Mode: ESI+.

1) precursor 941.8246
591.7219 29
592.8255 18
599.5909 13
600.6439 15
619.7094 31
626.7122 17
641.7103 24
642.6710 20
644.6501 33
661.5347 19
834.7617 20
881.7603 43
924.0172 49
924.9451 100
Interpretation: Tentative composition C59H109N2O6+. Another ion of the same compound would help confirm this. Elutes at 27.9 min.

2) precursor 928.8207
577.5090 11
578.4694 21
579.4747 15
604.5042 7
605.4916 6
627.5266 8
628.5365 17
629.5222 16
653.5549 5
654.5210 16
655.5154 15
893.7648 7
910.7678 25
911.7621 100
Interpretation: The ion is C59H108NO6+. The selected precursor is its M+2 isotope peak. Elutes at 27.9 min.

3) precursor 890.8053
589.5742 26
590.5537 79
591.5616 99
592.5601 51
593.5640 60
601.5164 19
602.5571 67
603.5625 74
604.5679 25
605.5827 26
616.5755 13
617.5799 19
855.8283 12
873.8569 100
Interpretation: Tentative composition C56H106NO6+. The selected precursor is its M+2 isotope peak. Elutes at 28.0 min.

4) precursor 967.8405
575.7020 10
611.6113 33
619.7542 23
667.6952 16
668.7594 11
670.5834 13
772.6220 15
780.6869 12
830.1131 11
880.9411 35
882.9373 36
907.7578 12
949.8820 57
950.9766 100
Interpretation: Tentative composition C61H111N2O6+. Another ion of the same compound would help confirm this. Elutes at 28.0 min.

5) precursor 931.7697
577.5933 5 C39H77O2+
599.5249 57 C36H71O6+
600.5301 13
625.5281 41
626.5984 10
627.5882 13 C46H75+
647.4966 17
648.5944 6
649.5421 100 C40H73O6+
650.5467 26
651.5325 9
653.5930 7
675.5676 81
676.6375 19
Interpretation: Tentative composition C59H104NaO6+. Likely class: Glycerolipids. (p = 0.50). Elutes at 28.0 min.

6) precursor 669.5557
135.1171 3
147.1168 5 C11H15+
161.1326 5 C12H17+
301.2136 100 C18H30NaO2+
369.3510 13 C27H45+
669.5574 78 C45H74NaO2+ (precursor)
Interpretation: A weak lead: CE 18:3, C45H74O2, [M+Na]+. (p = 0.55). Elutes at 28.0 min.

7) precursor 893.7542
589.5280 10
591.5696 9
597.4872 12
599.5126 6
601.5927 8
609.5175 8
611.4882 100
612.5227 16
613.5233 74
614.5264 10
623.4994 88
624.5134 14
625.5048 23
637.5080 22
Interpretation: The ion is C56H102NaO6+. A better scan would help confirm this. Elutes at 28.0 min.

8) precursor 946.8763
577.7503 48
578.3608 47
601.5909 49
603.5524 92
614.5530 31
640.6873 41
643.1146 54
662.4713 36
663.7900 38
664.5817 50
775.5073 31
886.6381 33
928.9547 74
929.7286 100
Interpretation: Tentative composition C60H116NO6+. Elutes at 28.2 min.

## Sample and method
Mass spectrometer: LTQ Velos ETD
Run type: pooled QC
Method: LC-MS/MS lipidomics positive mode
Dataset: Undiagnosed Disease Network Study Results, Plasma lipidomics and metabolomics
